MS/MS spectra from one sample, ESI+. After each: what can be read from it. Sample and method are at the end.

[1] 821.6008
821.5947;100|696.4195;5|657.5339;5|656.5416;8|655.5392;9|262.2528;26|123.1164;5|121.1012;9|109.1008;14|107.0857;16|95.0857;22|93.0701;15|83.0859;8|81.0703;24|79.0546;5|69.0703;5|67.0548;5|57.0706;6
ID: Fragments with one fitting formula: 109.1008 C8H13+, 107.0857 C8H11+, 95.0857 C7H11+, 93.0701 C7H9+, 83.0859 C6H11+, 81.0703 C6H9+, 79.0546 C6H7+, 69.0703 C5H9+, 67.0548 C5H7+, 57.0706 C4H9+. No formula scored well. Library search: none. RT = 0.8 min

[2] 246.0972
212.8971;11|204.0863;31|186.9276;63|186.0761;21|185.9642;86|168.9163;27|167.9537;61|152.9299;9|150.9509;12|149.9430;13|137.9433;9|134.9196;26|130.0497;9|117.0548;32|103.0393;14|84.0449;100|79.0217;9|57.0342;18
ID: Fragments with one fitting formula: 130.0497 C5H8NO3+, 117.0548 C5H9O3+, 103.0393 C4H7O3+, 84.0449 C4H6NO+. Commonly read as 84.0449 (glutamate or glutamine fragment), though other structures fit. No formula scored well. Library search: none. RT = 1.1 min

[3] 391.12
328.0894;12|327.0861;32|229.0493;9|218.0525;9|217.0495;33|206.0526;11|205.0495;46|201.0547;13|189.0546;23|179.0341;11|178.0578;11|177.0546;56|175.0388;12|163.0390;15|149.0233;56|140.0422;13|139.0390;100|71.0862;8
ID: Fragments with one fitting formula: 139.0390 C7H7O3+, 71.0862 C5H11+. No formula scored well. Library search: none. RT = 1.4 min

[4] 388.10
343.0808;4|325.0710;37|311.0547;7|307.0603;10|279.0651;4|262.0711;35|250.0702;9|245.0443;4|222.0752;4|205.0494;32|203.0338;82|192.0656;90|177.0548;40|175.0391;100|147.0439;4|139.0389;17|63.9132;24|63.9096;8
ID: Fragments with one fitting formula: 139.0389 C7H7O3+. No formula scored well. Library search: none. RT = 1.5 min

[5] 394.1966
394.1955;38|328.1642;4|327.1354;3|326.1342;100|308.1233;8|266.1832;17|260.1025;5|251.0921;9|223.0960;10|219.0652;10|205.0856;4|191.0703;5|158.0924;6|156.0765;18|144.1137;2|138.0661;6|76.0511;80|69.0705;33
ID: Fragments with one fitting formula: 158.0924 C6H12N3O2+, 138.0661 C6H8N3O+, 69.0705 C5H9+. No formula scored well. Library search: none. RT = 1.6 min

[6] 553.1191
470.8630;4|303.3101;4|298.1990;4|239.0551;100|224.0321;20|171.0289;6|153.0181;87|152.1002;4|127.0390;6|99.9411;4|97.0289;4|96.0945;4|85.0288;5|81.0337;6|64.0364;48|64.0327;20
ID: Fragments with one fitting formula: 127.0390 C6H7O3+, 81.0337 C5H5O+. No formula scored well. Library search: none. RT = 1.6 min

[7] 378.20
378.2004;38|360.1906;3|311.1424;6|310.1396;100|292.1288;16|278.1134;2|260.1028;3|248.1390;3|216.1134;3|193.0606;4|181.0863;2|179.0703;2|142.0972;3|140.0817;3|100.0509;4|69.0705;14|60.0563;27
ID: Fragments with one fitting formula: 69.0705 C5H9+. No formula scored well. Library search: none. RT = 1.6 min

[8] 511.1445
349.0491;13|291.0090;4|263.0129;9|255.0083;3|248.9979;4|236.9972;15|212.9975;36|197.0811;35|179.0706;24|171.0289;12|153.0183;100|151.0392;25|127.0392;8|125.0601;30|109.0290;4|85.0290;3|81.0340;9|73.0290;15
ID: Fragments with one fitting formula: 127.0392 C6H7O3+, 125.0601 C7H9O2+, 81.0340 C5H5O+, 73.0290 C3H5O2+. No formula scored well. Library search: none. RT = 1.7 min

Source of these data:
Organism: Euphorbiaceae
Acquired on: Q-Exactive Plus
Preparation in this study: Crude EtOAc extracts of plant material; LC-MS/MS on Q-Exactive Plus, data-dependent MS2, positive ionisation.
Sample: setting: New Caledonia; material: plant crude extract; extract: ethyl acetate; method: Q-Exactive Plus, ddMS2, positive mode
Study: New Caledonian Euphorbiaceae part2
Repository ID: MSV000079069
